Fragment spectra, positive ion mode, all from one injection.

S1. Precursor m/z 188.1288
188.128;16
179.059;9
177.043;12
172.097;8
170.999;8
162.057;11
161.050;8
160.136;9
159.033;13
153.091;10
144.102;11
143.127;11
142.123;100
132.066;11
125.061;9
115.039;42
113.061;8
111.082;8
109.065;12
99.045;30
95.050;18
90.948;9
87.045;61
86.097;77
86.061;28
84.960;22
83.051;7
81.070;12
Ion C9H18NO3+, likely [M+H]+ of C9H17NO3; structure open. Confidence 0.79. It comes off at 0.5 min.
Peak formulas, by exact mass: 81.070: C6H9+; 86.097: C5H12N+; 87.045: C4H7O2+; 95.050: C6H7O+ (C3H11NO2 lost); 99.045: C5H7O2+ (C4H11NO lost); 109.065: C7H9O+ (C2H9NO2 lost); 115.039: C5H7O3+ (C4H11N lost); 132.066: C5H10NO3+ (C4H8 lost); 142.123: C8H16NO+ (CH2O2 lost); 144.102: C7H14NO2+ (C2H4O lost); 153.091: C9H13O2+ (H2O + NH3 lost); 172.097: C8H14NO3+ (CH4 lost); 188.128: C9H18NO3+ precursor

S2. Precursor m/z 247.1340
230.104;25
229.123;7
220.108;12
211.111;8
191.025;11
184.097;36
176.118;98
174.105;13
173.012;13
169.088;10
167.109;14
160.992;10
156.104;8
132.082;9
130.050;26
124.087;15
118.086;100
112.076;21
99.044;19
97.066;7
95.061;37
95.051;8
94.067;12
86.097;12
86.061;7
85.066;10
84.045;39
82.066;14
Small ions: 124.087 C6H10N3+, 112.076 C6H10NO+, 99.044 C5H7O2+, 95.061 C5H7N2+, 86.097 C5H12N+, 84.045 C4H6NO+, 82.066 C5H8N+. It comes off at 0.5 min.

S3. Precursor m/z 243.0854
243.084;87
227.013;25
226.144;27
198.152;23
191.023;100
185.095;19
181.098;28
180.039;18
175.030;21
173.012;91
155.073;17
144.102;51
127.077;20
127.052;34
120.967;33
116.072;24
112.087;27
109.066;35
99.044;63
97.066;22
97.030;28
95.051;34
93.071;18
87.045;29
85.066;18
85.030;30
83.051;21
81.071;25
Small ions: 112.087 C5H10N3+, 99.044 C5H7O2+, 87.045 C4H7O2+, 81.071 C6H9+. It comes off at 0.5 min.

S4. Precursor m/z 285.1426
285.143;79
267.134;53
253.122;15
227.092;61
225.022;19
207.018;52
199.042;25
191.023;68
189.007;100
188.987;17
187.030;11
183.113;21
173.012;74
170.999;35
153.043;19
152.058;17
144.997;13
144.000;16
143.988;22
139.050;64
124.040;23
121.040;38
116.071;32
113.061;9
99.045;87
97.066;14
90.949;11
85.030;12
Mass differences fit H2O to 267.134. Small ions: 139.050 C6H7N2O2+, 116.071 C5H10NO2+, 113.061 C6H9O2+, 99.045 C5H7O2+. It comes off at 0.5 min.

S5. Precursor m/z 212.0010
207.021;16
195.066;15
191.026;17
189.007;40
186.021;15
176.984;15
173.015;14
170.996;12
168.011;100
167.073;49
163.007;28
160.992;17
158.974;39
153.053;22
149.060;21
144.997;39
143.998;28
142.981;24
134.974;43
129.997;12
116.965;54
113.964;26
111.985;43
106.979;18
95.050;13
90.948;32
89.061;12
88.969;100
Probably not a sample metabolite as such: iron adduct ion, FeC7H10NO3+. Confidence 0.93. It comes off at 0.6 min.

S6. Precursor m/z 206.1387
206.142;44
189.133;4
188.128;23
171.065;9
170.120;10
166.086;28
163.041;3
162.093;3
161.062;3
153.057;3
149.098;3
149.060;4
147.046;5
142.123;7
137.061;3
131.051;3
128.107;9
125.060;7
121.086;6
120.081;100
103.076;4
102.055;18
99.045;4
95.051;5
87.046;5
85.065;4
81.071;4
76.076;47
[M+H]+ of C9H19NO4; probably Dexpanthenol, CC(C)(CO)C(O)C(=O)NCCCO or a near isomer. Confidence 0.78. It comes off at 0.6 min.
Ranked candidates for C9H19NO4 [M+H]+: Dexpanthenol, CC(C)(CO)C(O)C(=O)NCCCO 0.41; 2,2-dihydroxy-N-(3-hydroxypropyl)-3,3-dimethylbutanamide, CC(C)(C)C(O)(O)C(=O)NCCCO 0.06; 2,4-dihydroxy-2-(3-hydroxypropylamino)-3,3-dimethylbutanal, CC(C)(CO)C(O)(C=O)NCCCO 0.04; other 0.49
Peak formulas, by exact mass: 76.076: C3H10NO+; 99.045: C5H7O2+; 102.055: C4H8NO2+; 120.081: C8H10N+ (CH10O4 lost); 125.060: C7H9O2+ (C2H11NO2 lost); 128.107: C7H14NO+ (C2H6O3 lost); 142.123: C8H16NO+ (CH2O2 + H2O lost); 188.128: C9H18NO3+ (H2O lost)

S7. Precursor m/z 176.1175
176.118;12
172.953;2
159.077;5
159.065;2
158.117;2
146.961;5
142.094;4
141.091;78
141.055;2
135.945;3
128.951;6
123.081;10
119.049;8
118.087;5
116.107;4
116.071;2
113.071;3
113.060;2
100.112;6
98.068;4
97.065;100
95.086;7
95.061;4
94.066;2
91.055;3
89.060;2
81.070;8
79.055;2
Ion formula probably C10H14N3+. This spectrum alone may not be enough to confirm it. Much of the strong signal is not assigned to this ion. It comes off at 0.6 min.

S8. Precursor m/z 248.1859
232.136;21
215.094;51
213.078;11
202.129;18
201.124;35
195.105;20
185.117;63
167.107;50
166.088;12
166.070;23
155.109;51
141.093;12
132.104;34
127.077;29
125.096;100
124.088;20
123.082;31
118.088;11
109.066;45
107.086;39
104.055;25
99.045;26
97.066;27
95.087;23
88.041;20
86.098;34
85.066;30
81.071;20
Ion formula probably C12H26NO4+. This scan alone may not settle the call. It comes off at 0.7 min.

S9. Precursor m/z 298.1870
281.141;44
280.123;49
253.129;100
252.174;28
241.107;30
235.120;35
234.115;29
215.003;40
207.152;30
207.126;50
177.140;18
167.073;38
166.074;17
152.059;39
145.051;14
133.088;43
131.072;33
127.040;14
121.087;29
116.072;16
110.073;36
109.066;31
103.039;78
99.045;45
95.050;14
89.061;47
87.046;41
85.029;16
Ion formula probably C12H28NO7+. This scan alone may not settle the call. It comes off at 0.7 min.

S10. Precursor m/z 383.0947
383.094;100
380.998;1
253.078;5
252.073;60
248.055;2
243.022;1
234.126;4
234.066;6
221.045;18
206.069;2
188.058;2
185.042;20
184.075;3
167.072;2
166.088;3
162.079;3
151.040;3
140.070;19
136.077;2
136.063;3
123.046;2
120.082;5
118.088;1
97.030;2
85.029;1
Ion formula probably C15H20NaO10+. It comes off at 0.7 min.

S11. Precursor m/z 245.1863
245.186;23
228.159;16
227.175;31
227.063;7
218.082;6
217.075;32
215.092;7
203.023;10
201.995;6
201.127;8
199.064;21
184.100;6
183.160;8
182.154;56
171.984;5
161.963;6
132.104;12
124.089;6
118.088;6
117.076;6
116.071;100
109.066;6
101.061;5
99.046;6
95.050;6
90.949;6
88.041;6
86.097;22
Ion C12H25N2O3+, likely [M+H]+ of C12H24N2O3; structure open. Class: Carboxylic acids and derivatives. Confidence 0.78. It comes off at 0.8 min.
Peak formulas, by exact mass: 86.097: C5H12N+; 116.071: C5H10NO2+; 182.154: C11H20NO+ (CH5NO2 lost); 227.175: C12H23N2O2+ (H2O lost); 228.159: C12H22NO3+ (NH3 lost); 245.186: C12H25N2O3+ precursor

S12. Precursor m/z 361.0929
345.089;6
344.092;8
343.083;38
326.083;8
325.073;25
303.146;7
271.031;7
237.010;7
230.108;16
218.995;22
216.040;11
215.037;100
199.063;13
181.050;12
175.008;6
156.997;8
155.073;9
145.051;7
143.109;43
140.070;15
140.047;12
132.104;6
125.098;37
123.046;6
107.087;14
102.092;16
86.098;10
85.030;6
Mass differences fit H2O to 343.083, 2 H2O to 325.073, C6H10O4 to 215.037. Small ions: 145.051 C7H5N4+, 102.092 C5H12NO+. It comes off at 0.9 min.

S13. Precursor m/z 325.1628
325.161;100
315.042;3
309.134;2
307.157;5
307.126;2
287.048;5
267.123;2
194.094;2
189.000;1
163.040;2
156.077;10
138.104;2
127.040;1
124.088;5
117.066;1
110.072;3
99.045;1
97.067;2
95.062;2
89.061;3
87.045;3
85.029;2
Small ions: 156.077 C6H10N3O2+, 127.040 C6H7O3+, 117.066 C4H9N2O2+. It comes off at 1.2 min.

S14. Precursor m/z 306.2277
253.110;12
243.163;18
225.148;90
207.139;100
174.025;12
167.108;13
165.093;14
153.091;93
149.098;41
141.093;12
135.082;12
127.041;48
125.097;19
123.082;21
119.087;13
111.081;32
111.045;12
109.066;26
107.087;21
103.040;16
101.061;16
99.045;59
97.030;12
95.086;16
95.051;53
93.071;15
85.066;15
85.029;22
Small ions: 95.086 C7H11+. Candidate ion formulas, none certain: C15H32NO5+, score 0.16. It comes off at 1.4 min.

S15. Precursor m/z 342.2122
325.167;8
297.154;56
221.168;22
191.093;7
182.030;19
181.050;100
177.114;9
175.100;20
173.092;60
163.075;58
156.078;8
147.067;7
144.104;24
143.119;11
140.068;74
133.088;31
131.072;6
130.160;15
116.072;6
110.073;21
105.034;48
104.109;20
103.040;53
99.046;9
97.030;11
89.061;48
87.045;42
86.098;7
Ion formula C14H32NO8+; adduct and structure open. This scan alone may not settle the call. Confidence 0.95. It comes off at 1.4 min.
Peak formulas, by exact mass: 87.045: C4H7O2+; 103.040: C4H7O3+; 105.034: C7H5O+; 163.075: C10H11O2+; 175.100: C11H13NO+•; 181.050: C9H9O4+; 182.030: C4H8NO7+; 297.154: C12H25O8+ (C2H7N lost)

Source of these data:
Sample origin: Homo sapiens
Acquired on: Q Exactive
Preparation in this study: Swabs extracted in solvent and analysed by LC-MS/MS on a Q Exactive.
Area: left
Material: skin swab
Title: MS Group 3 through 3
Tags: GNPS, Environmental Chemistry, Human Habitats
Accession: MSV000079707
